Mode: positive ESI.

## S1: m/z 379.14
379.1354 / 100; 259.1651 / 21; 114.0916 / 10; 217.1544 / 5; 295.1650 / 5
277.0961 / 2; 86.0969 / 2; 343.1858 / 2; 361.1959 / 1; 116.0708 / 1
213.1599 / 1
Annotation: Low-mass fragments fit 114.0916 C6H12NO+, 86.0969 C5H12N+. Eluted at 2.8 min.

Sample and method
Sample origin: Homo sapiens
Acquired on: Q Exactive
Material: feces
Method: Q Exactive
Project: AMG SeedGrant
Accession: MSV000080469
